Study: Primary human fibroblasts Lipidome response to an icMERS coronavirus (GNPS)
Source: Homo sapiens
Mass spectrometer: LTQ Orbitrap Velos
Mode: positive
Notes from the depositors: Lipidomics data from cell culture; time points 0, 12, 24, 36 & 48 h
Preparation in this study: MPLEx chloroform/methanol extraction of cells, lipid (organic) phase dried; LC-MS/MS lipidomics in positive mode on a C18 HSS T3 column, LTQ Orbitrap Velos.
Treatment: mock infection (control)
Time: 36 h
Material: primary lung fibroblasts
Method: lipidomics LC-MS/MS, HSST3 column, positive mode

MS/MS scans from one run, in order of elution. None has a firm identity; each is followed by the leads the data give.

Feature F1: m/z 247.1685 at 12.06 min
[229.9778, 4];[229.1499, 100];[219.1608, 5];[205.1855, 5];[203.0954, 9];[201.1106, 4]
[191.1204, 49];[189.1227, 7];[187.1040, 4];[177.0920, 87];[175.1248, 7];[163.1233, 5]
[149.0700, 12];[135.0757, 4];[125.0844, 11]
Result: The ion is C16H23O2+. A better scan would help confirm this. Some main peaks are unassigned, so the spectrum may be mixed.

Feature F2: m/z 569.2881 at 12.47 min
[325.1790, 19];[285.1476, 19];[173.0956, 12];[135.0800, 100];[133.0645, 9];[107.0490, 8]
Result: [M+H]+ of C36H40O6; a weak lead is CC(C)(c1ccc(O)cc1)c1ccc(OCC(O)COc2ccc(C(C)(C)c3ccc(OCC4CO4)cc3)cc2)cc1 or something close to it.
Structure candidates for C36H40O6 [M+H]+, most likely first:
- CC1(C)c2ccc(cc2)OCC(O)COc2ccc(cc2)C(C)(C)c2ccc(cc2)OCC(O)COc2ccc1cc2: 0.30
- CC(C)(c1ccc(O)cc1)c1ccc(OCC(O)COc2ccc(C(C)(C)c3ccc(OCC4CO4)cc3)cc2)cc1: 0.25
- other: 0.45
Peaks:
- 107.0490 C7H7O+
- 133.0645 C9H9O+
- 135.0800 C9H11O+
- 173.0956 C12H13O+
- 285.1476 C18H21O3+
- 325.1790 C21H25O3+

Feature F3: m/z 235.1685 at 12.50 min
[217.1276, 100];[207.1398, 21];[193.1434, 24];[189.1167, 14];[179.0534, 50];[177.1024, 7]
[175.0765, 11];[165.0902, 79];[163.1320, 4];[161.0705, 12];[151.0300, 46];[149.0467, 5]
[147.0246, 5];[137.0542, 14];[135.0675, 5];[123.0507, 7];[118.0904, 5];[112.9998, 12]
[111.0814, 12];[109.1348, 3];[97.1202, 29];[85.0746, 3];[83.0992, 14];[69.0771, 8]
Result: The ion is C15H23O2+. A better scan would help confirm this. Some main peaks are unassigned, so the spectrum may be mixed.

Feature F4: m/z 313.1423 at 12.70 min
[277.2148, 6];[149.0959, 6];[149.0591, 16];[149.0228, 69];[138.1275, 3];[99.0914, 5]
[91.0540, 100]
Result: [M+H]+ of C19H20O4; a weak lead is Benzyl butyl phthalate, CCCCOC(=O)c1ccccc1C(=O)OCc1ccccc1 or something close to it.
Structure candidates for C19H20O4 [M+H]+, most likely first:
- Benzyl butyl phthalate, CCCCOC(=O)c1ccccc1C(=O)OCc1ccccc1: 0.45
- other: 0.55
Peaks:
- 91.0540 C7H7+
- 149.0228 C8H5O3+
- 149.0591 C9H9O2+
- 149.0959 C10H13O+

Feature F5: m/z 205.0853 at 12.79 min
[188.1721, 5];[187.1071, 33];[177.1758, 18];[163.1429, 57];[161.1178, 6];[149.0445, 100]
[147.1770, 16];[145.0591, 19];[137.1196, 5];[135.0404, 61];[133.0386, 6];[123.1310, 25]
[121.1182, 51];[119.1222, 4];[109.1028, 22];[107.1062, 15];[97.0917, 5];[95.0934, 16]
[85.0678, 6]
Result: Best ion formula, uncertain: C12H13O3+. A better scan would help confirm this. Some main peaks are unassigned, so the spectrum may be mixed.

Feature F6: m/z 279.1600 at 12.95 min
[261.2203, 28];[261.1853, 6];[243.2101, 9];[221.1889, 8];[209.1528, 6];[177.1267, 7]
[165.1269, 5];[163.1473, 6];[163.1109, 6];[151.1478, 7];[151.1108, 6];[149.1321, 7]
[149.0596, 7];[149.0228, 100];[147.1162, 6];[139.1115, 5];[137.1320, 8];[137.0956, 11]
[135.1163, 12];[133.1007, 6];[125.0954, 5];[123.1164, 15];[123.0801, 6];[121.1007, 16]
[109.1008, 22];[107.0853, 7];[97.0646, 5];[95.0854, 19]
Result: Likely formula C16H22O4 ([M+H]+, ion C16H23O4+).
Structure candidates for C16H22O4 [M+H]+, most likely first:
- Dibutyl phthalate, CCCCOC(=O)c1ccccc1C(=O)OCCCC: 0.20
- Diisobutyl phthalate, CC(C)COC(=O)c1ccccc1C(=O)OCC(C)C: 0.11
- MEHP, CCCCC(CC)COC(=O)c1ccccc1C(=O)O: 0.06
- Octyl hydrogen phthalate, CCCCCCCCOC(=O)c1ccccc1C(=O)O: 0.04
- other: 0.59
Peaks:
- 95.0854 C7H11+
- 97.0646 C6H9O+
- 107.0853 C8H11+
- 109.1008 C8H13+
- 121.1007 C9H13+
- 123.0801 C8H11O+
- 123.1164 C9H15+
- 125.0954 C8H13O+
- 133.1007 C10H13+
- 135.1163 C10H15+
- 137.0956 C9H13O+
- 137.1320 C10H17+
- 139.1115 C9H15O+
- 147.1162 C11H15+
- 149.0228 C8H5O3+
- 149.0596 C9H9O2+
- 149.1321 C11H17+
- 151.1108 C10H15O+
- 151.1478 C11H19+
- 163.1109 C11H15O+
- 163.1473 C12H19+
- 165.1269 C11H17O+
- 177.1267 C12H17O+
- 209.1528 C13H21O2+ (C3H2O2 lost)

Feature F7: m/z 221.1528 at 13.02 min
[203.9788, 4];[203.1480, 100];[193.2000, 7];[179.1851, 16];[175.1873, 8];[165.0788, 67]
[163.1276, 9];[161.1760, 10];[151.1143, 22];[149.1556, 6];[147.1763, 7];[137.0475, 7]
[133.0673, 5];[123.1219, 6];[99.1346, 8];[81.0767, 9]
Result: Best ion formula, uncertain: C14H21O2+. A better scan would help confirm this. Some main peaks are unassigned, so the spectrum may be mixed.

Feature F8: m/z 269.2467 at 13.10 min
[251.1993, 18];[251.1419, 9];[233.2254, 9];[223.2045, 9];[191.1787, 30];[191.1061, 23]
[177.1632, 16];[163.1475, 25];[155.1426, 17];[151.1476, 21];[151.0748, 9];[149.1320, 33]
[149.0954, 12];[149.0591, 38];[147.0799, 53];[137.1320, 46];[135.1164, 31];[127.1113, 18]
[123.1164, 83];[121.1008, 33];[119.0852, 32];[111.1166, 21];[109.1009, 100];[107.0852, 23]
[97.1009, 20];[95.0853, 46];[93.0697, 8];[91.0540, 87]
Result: Likely formula C17H32O2 ([M+H]+, ion C17H33O2+).
Peaks:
- 91.0540 C7H7+
- 93.0697 C7H9+
- 95.0853 C7H11+
- 97.1009 C7H13+
- 107.0852 C8H11+
- 109.1009 C8H13+
- 111.1166 C8H15+
- 119.0852 C9H11+
- 121.1008 C9H13+
- 123.1164 C9H15+
- 127.1113 C8H15O+
- 135.1164 C10H15+
- 137.1320 C10H17+
- 151.1476 C11H19+
- 155.1426 C10H19O+
- 191.1787 C14H23+ (C3H10O2 lost)
- 223.2045 C15H27O+ (C2H6O lost)
- 233.2254 C17H29+ (2 H2O lost)
